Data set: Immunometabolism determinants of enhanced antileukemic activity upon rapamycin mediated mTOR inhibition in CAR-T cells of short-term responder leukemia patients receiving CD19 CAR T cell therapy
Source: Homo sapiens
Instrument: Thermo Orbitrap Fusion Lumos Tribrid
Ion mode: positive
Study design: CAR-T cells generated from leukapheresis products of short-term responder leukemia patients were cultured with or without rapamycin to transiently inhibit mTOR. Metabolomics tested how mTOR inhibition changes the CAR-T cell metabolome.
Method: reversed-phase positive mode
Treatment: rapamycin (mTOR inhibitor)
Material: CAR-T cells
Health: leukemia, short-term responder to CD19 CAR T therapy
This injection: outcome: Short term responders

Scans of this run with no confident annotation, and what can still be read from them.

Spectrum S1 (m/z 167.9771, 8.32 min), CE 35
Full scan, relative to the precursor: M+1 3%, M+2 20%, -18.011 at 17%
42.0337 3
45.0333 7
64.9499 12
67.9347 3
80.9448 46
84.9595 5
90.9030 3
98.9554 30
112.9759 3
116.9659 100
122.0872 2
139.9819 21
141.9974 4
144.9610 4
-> Reads as inorganic or metal-containing ion. Confidence 0.80.

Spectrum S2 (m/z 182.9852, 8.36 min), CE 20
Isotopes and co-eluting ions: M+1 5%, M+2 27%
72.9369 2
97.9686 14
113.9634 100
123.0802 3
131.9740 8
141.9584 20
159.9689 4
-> Reads as inorganic or metal-containing ion. Confidence 0.80.

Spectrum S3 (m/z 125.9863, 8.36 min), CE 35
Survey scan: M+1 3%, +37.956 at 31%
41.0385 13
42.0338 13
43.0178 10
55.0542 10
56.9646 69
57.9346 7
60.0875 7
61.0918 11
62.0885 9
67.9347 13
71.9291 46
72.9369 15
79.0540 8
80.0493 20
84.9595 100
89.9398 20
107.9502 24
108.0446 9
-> Reads as inorganic or metal-containing ion. Confidence 0.80.

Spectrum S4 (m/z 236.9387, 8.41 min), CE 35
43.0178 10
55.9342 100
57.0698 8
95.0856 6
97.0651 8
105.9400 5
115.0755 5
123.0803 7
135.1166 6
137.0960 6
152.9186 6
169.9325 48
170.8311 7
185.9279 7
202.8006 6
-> Reads as inorganic or metal-containing ion. Confidence 0.80.

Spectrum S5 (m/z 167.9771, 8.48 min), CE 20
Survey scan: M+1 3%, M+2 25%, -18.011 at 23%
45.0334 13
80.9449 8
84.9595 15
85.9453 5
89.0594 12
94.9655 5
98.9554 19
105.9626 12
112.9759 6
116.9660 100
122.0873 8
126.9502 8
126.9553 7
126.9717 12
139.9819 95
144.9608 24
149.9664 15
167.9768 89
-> Reads as inorganic or metal-containing ion. Confidence 0.80.

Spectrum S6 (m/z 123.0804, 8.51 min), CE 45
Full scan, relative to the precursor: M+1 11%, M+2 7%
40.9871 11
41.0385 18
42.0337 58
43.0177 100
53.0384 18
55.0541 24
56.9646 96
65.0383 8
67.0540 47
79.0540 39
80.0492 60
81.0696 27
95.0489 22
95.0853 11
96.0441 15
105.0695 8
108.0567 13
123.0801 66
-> Likely formula C8H10O ([M+H]+, ion C8H11O+). Confidence 0.74.
Peaks:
  41.0385 C3H5+ (loss of C5H6O)
  43.0177 C2H3O+ (loss of C6H8)
  53.0384 C4H5+ (loss of C4H6O)
  55.0541 C4H7+ (loss of C4H4O)
  65.0383 C5H5+ (loss of C3H6O)
  67.0540 C5H7+ (loss of C3H4O)
  79.0540 C6H7+ (loss of C2H4O)
  81.0696 C6H9+ (loss of C2H2O)
  95.0489 C6H7O+ (loss of C2H4)
  95.0853 C7H11+ (loss of CO)
  105.0695 C8H9+ (loss of H2O)
  108.0567 C7H8O+•
  123.0801 C8H11O+ (precursor)

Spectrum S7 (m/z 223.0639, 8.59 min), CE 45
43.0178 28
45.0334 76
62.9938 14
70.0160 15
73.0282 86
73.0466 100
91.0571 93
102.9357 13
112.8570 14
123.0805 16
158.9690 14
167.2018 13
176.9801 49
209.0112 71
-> Reads as metal adduct ion. This scan alone may not settle the call. Confidence 0.90.

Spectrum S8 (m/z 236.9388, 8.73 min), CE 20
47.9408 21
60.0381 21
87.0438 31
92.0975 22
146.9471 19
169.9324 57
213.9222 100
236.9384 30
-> Reads as inorganic or metal-containing ion. Confidence 0.65.

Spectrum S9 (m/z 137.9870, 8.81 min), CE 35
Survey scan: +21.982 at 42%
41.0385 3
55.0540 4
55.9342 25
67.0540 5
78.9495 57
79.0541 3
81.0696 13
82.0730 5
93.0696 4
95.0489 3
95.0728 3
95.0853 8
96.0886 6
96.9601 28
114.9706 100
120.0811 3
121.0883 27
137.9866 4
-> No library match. No formula scored well.

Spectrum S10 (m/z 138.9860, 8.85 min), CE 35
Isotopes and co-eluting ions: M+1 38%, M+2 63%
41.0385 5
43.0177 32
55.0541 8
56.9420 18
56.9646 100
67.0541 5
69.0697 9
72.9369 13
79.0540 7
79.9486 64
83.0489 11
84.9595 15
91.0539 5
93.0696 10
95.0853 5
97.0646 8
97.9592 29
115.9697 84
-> Reads as inorganic or metal-containing ion. This scan alone may not settle the call. Confidence 0.78.

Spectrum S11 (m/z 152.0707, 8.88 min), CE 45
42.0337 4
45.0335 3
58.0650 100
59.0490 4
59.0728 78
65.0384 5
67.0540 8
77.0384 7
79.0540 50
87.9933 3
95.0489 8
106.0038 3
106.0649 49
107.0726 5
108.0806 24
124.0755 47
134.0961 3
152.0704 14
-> The ion is C8H10NO2+. The spectrum may be mixed.

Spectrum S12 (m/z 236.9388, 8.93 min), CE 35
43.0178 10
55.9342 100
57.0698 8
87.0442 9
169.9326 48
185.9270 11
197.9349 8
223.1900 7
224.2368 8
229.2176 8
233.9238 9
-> Reads as inorganic or metal-containing ion. Confidence 0.80.

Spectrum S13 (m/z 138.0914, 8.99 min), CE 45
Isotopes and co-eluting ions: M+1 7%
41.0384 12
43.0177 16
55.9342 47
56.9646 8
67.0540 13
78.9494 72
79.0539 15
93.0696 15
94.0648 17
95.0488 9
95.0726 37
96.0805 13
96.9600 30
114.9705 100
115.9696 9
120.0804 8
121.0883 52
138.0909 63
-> The ion is C8H12NO+.

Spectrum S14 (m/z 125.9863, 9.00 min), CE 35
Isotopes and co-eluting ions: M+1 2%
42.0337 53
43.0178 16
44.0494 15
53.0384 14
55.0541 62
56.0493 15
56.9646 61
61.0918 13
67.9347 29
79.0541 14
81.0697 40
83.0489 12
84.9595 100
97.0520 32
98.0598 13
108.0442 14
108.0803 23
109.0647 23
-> Reads as inorganic or metal-containing ion. This scan alone may not settle the call. Confidence 0.78.

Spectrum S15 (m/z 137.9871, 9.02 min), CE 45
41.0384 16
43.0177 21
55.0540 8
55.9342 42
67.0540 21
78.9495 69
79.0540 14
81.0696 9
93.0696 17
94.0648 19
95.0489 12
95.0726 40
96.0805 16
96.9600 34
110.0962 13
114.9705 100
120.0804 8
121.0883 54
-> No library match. No formula scored well. By mass alone: 43.0177 C2H3O+. The spectrum may be mixed.

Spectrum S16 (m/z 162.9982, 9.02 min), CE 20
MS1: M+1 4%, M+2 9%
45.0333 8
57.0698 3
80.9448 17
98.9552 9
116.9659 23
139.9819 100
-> Reads as inorganic or metal-containing ion. Confidence 0.80.

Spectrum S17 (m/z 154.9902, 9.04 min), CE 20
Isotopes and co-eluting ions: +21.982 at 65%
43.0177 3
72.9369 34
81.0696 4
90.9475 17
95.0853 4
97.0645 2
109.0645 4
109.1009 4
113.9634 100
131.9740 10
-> Reads as inorganic or metal-containing ion. Confidence 0.80.

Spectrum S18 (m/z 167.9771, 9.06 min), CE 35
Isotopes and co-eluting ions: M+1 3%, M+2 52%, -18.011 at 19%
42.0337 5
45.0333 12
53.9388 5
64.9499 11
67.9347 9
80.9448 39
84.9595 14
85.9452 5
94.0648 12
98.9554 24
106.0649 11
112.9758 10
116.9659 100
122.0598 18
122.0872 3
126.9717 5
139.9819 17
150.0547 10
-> Reads as inorganic or metal-containing ion. Confidence 0.80.

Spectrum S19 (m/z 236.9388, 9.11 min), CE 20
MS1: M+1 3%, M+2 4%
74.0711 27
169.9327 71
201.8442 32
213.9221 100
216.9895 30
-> Reads as inorganic or metal-containing ion. Confidence 0.65.

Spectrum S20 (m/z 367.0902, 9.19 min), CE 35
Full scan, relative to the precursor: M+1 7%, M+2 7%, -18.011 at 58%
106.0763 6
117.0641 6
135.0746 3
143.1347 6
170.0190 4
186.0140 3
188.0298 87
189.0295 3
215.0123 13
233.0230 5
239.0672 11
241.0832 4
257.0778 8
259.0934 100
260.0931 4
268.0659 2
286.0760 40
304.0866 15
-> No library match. Ranked ion formulas (unconfirmed): C17H14F3N2O4+, score 0.12.

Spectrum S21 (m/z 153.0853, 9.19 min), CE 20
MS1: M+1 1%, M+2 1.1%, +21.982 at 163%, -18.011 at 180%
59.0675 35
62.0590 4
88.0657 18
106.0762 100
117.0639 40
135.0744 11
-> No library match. No formula scored well. Neutral losses: H2O to 135.0744, 2 H2O to 117.0639.

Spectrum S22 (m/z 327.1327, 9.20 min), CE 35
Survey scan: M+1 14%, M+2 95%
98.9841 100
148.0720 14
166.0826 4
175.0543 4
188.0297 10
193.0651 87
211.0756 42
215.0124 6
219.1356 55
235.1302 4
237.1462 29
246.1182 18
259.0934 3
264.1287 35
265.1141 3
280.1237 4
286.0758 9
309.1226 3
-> Probably not a sample metabolite as such: calcium adduct ion, CaC18H25NS+. Confidence 0.50.

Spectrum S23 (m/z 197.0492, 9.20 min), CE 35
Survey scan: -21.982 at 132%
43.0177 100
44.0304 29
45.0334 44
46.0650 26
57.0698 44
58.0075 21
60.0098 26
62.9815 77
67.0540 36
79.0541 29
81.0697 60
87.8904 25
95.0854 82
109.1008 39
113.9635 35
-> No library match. No formula scored well. By mass alone: 81.0697 C6H9+, 79.0541 C6H7+, 67.0540 C5H7+, 57.0698 C4H9+, 45.0334 C2H5O+, 43.0177 C2H3O+.

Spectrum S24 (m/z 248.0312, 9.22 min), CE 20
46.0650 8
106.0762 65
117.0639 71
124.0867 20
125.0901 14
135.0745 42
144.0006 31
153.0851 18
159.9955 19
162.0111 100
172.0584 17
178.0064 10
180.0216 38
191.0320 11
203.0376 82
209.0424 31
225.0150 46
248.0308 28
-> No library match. No formula scored well. By mass alone: 46.0650 C2H8N+.

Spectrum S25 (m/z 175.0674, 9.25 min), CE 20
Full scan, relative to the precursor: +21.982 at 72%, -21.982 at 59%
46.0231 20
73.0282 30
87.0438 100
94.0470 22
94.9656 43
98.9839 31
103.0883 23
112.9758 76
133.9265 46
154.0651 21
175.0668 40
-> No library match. No formula scored well.
